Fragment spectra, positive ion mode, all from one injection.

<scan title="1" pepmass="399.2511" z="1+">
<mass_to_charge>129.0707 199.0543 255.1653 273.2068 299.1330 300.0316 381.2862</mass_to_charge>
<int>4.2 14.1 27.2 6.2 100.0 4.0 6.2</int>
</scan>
Ion formula C18H40O7P+; adduct and structure open. A better scan would help confirm this. Much of the strong signal is not assigned to this ion. Retention time: 31.4 min.

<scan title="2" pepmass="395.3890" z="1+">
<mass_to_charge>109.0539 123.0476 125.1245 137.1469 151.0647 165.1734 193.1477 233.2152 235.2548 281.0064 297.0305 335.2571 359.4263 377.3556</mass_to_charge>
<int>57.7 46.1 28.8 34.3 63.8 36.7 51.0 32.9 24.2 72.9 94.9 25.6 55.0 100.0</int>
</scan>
Ion formula C26H51O2+; adduct and structure open. A better scan would help confirm this. Much of the strong signal is not assigned to this ion. Retention time: 28.2 min.

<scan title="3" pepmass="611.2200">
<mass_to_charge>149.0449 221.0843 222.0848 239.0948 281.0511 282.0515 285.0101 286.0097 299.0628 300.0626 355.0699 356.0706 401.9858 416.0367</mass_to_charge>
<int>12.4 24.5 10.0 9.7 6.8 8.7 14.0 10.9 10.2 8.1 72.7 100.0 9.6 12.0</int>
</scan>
Likely siloxane background ion. Estimated probability 0.95. Retention time: 31.7 min.

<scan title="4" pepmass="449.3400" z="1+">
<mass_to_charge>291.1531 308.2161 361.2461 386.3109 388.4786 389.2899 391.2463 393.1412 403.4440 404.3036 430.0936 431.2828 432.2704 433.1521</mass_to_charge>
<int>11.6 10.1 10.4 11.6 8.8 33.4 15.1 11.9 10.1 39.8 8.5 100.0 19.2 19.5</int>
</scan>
Tentative composition C26H45N2O4+. A better scan would help confirm this. Much of the strong signal is not assigned to this ion. Retention time: 31.1 min.

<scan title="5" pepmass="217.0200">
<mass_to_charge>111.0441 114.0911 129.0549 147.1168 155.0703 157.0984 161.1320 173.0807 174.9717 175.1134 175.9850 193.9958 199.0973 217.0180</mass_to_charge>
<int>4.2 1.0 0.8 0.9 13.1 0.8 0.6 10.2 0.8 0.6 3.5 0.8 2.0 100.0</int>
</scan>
No confident match or formula. Retention time: 29.9 min.

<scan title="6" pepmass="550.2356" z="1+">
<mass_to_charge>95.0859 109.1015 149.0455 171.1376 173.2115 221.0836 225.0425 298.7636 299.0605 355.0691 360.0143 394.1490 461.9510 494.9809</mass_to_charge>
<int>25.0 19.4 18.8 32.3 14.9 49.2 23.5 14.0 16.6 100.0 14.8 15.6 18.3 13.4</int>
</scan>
Small ions: 109.1015 C8H13+, 95.0859 C7H11+. Retention time: 32.8 min.

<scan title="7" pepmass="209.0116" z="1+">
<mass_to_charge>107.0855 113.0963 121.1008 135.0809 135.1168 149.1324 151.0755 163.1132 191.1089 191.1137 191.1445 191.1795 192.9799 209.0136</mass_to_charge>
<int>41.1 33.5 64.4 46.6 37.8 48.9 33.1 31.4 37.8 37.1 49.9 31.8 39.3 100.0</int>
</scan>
No annotation. Retention time: 32.4 min.

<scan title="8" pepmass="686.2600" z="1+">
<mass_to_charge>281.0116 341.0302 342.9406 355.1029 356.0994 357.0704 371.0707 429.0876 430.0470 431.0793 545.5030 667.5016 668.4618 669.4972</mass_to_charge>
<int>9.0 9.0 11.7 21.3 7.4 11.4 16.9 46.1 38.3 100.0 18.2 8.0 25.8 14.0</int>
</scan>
Formula candidates: C26H44N3O18+ 0.15. Retention time: 29.1 min.

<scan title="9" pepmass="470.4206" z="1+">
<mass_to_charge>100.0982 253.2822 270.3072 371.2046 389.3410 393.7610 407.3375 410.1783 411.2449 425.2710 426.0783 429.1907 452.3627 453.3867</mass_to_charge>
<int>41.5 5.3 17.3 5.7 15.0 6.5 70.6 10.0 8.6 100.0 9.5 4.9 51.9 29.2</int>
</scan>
Tentative composition C28H56NO4+. Much of the strong signal is not assigned to this ion. Retention time: 31.3 min.

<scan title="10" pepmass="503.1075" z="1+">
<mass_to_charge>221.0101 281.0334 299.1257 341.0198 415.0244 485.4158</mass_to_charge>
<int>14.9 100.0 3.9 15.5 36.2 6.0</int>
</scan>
Likely siloxane background ion. A better scan would help confirm this. Estimated probability 0.93. Retention time: 31.6 min.

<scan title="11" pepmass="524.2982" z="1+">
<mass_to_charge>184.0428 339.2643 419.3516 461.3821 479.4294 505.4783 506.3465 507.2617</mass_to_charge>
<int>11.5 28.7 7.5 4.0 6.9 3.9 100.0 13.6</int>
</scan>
Ion formula C24H47NO9P+; adduct and structure open. A better scan would help confirm this. Much of the strong signal is not assigned to this ion. Retention time: 27.9 min.

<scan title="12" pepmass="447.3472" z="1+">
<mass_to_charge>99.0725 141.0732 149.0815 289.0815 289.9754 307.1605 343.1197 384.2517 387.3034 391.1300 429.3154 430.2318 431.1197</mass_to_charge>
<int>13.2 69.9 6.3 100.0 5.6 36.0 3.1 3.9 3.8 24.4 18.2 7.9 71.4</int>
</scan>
Tentative composition C28H47O4+. A better scan would help confirm this. Much of the strong signal is not assigned to this ion. Retention time: 33.4 min.

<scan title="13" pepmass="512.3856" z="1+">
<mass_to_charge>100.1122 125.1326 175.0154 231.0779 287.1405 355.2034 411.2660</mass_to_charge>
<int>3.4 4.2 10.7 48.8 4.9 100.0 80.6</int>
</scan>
Formula candidates: C29H55NO4P+ 0.44. Retention time: 30.7 min.

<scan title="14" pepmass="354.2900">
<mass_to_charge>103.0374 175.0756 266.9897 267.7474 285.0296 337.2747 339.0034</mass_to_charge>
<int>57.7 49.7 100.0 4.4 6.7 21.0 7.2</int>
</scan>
Likely siloxane background ion. A better scan would help confirm this. Estimated probability 0.93. Retention time: 29.3 min.

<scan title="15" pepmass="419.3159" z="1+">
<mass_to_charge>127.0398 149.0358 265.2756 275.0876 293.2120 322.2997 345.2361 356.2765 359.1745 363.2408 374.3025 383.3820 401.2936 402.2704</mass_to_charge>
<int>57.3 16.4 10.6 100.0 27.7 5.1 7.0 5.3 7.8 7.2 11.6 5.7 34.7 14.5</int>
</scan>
Tentative composition C26H43O4+. Much of the strong signal is not assigned to this ion. Retention time: 30.6 min.

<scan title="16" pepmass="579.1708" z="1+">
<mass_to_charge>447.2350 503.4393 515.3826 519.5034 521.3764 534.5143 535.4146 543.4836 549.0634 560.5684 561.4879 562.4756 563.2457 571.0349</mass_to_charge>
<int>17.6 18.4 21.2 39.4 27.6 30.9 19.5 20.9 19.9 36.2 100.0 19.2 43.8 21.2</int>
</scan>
Tentative composition C27H31O14+. Much of the strong signal is not assigned to this ion. Retention time: 32.5 min.

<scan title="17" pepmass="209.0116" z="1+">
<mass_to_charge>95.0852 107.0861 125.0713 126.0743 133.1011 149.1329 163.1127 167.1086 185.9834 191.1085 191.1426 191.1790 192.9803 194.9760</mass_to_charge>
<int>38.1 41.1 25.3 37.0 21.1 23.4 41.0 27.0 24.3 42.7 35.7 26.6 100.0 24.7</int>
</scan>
No confident match or formula. Retention time: 29.2 min.

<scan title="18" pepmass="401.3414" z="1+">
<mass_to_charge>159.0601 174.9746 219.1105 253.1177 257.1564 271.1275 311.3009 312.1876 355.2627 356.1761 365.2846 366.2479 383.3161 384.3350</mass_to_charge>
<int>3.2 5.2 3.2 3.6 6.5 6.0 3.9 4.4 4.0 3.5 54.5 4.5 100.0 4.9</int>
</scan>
Ion formula C27H45O2+; adduct and structure open. A better scan would help confirm this. Much of the strong signal is not assigned to this ion. Retention time: 29.6 min.

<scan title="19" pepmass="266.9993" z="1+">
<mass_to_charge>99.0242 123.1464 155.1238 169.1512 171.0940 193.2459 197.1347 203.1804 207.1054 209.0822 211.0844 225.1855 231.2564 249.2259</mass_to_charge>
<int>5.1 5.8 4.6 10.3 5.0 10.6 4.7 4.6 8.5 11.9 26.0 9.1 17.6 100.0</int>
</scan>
Likely inorganic or metal-containing ion. A better scan would help confirm this. Estimated probability 0.68. Retention time: 32.0 min.

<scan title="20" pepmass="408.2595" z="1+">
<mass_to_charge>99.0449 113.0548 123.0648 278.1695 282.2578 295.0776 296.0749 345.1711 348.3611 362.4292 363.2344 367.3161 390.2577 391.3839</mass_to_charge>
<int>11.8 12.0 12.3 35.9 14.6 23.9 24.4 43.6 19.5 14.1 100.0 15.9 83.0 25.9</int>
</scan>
Small ions: 99.0449 C5H7O2+. Retention time: 30.6 min.

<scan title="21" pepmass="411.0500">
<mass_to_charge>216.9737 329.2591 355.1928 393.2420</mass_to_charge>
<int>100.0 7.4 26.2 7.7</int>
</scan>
Formula candidates: C16H15N2O9S+ 0.33. Retention time: 29.9 min.

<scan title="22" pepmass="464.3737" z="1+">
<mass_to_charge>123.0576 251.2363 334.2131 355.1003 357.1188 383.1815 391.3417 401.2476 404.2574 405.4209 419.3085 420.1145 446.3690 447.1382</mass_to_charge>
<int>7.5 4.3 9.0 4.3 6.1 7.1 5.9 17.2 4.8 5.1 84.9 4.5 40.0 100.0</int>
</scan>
Tentative composition C28H50NO4+. Much of the strong signal is not assigned to this ion. Retention time: 30.2 min.

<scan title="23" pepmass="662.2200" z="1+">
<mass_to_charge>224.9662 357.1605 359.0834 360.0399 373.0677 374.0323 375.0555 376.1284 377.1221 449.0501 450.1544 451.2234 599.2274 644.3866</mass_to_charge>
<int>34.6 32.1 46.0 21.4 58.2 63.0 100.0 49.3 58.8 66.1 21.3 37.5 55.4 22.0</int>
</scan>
Formula candidates: C28H41NO15P+ 0.10. Retention time: 29.4 min.

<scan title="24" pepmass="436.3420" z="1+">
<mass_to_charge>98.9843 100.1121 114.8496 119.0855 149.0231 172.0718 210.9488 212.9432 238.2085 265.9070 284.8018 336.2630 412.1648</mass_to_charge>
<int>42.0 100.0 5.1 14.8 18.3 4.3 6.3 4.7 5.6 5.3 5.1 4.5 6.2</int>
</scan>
Small ions: 119.0855 C9H11+, 100.1121 C6H14N+. Retention time: 29.3 min.

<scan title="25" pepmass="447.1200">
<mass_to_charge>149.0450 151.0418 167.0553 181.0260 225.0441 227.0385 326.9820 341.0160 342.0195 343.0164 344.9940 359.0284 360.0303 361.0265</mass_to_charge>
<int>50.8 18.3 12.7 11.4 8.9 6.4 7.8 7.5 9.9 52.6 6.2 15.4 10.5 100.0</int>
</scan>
No confident match or formula. Retention time: 29.0 min.

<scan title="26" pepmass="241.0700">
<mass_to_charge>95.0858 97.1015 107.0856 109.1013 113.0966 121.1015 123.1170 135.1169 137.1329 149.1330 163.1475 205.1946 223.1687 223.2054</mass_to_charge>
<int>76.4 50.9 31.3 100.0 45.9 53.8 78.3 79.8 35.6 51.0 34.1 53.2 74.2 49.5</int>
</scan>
Small ions: 113.0966 C7H13O+, 107.0856 C8H11+, 95.0858 C7H11+. Retention time: 29.0 min.

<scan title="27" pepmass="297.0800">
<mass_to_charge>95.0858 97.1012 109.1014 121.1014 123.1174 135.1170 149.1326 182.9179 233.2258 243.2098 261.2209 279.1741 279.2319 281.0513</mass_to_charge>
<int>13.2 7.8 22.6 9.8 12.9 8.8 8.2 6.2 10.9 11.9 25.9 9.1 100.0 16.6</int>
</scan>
Small ions: 135.1170 C10H15+, 123.1174 C9H15+, 121.1014 C9H13+, 109.1014 C8H13+, 97.1012 C7H13+, 95.0858 C7H11+. Retention time: 32.5 min.

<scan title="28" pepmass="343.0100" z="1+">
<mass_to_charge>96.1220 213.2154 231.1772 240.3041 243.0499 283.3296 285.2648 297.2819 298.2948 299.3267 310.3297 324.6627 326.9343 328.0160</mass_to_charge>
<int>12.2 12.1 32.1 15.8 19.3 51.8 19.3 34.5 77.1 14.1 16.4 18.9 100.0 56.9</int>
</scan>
Likely inorganic or metal-containing ion. A better scan would help confirm this. Estimated probability 0.78. Retention time: 29.2 min.

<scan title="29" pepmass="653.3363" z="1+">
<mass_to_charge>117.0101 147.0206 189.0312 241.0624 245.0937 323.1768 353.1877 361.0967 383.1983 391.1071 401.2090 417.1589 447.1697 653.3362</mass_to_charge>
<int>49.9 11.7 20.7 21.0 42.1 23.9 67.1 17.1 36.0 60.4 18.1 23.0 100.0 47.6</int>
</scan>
Tentative composition C34H55O8P2+. Estimated probability 0.57. Retention time: 31.6 min.
Fragment ions: 147.0206: C5H8O3P+ | 189.0312: C7H10O4P+ | 241.0624: C11H14O4P+ | 245.0937: C11H18O4P+ | 323.1768: C18H28O3P+ | 353.1877: C19H30O4P+ | 361.0967: C15H23O6P2+ | 383.1983: C20H32O5P+ | 391.1071: C16H25O7P2+ | 417.1589: C19H31O6P2+ | 447.1697: C20H33O7P2+ | 653.3362: C34H55O8P2+ precursor

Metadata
Source: Mus musculus
Mass spectrometer: LTQ Orbitrap Velos
Preparation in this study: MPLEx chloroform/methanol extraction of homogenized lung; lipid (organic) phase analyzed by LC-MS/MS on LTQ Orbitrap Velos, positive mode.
Run details: time: 4 days; material: lung; method: lipidomics LC-MS/MS positive mode, LTQ Orbitrap Velos
Dataset: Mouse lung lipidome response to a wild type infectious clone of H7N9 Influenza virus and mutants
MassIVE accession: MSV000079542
